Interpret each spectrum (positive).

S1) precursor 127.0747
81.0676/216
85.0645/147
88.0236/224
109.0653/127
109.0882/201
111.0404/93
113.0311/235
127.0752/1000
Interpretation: Ion formula probably C7H11O2+. May be an in-source fragment. RT 2.3 min.

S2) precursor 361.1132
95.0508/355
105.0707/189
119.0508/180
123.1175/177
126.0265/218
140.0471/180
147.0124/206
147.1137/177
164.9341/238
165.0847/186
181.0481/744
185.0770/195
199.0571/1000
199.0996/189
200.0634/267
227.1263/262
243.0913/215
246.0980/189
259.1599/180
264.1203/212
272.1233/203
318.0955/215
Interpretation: The ion is C15H21O10+. A better scan would help confirm this. Much of the strong signal is not assigned to this ion. RT 2.4 min.

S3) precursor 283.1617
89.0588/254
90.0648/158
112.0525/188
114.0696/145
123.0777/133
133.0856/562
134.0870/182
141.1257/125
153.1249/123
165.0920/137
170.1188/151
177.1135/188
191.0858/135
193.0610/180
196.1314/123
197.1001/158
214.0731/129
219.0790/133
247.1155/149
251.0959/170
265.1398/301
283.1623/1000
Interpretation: Fragments with one fitting formula: 89.0588 C4H9O2+. Possible markers: 89.0588 (polyethylene glycol unit). RT 2.5 min.

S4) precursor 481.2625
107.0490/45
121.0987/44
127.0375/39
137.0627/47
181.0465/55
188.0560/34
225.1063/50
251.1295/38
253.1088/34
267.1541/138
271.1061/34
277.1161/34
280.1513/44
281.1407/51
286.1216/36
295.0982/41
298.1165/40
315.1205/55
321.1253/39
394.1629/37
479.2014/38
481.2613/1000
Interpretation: Ion formula probably C20H42NaO11+. This ion alone may not settle the call. RT 3.0 min.

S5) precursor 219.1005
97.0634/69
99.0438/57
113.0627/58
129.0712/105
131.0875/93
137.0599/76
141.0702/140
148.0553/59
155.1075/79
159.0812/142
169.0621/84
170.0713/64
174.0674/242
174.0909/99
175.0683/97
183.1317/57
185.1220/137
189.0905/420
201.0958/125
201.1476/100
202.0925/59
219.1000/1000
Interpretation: The ion is C13H15O3+. A better scan would help confirm this. RT 3.1 min.

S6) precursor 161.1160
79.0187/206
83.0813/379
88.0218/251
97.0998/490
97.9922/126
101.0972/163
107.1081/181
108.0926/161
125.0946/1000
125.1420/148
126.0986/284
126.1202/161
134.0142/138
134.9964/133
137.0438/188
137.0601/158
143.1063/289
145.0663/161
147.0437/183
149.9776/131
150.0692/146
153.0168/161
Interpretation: Mass differences fit H2O to 143.1063, 2 H2O to 125.0946, CH2O2 + H2O to 97.0998. RT 3.6 min.

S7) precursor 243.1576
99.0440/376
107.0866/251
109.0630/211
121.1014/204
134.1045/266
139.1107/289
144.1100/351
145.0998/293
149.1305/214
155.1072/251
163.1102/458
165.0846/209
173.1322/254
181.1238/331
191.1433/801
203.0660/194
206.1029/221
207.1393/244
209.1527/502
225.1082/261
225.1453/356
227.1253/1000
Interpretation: Ion formula probably C13H23O4+. A better scan would help confirm this. RT 3.9 min.

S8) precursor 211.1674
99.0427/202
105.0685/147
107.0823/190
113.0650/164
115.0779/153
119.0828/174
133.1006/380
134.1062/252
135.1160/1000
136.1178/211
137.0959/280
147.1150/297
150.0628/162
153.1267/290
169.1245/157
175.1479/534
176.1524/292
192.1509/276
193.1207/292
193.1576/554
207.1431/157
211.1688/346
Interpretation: Mass differences fit H2O to 193.1576. RT 4.1 min.

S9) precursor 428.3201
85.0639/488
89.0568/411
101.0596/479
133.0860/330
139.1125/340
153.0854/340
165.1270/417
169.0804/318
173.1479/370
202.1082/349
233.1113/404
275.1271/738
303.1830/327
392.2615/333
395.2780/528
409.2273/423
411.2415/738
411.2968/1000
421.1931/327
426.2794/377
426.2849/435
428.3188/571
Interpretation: Fragments with one fitting formula: 139.1125 C9H15O+. RT 4.8 min.

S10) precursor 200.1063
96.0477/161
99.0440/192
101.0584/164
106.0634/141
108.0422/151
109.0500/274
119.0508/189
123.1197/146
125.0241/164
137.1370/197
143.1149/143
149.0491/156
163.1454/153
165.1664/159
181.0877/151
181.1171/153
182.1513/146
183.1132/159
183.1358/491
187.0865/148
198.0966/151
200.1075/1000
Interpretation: Ion formula probably C13H14NO+. A better scan would help confirm this. Much of the strong signal is not assigned to this ion. RT 4.9 min.

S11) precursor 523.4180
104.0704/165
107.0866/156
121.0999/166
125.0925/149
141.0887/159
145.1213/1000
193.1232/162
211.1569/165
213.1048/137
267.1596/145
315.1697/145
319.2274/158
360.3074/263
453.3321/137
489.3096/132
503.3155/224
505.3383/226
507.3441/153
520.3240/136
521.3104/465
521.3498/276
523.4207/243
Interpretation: Fragments with one fitting formula: 104.0704 C4H10NO2+. RT 5.3 min.

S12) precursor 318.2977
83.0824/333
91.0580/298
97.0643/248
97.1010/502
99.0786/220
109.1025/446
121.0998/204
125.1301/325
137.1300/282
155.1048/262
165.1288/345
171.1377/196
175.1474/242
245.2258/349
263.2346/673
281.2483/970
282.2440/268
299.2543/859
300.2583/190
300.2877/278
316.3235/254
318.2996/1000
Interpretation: Mass differences fit H2O to 300.2877. Fragments with one fitting formula: 97.1010 C7H13+. RT 5.8 min.

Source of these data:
Listed for the study as a whole: Homo sapiens, environmental samples
MS platform: maXis
Preparation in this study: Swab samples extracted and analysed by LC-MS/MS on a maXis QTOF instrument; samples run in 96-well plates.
Material: house floor surface
Data set: Amazon skin and environmental samples
Tags: Amazon, skin, environment
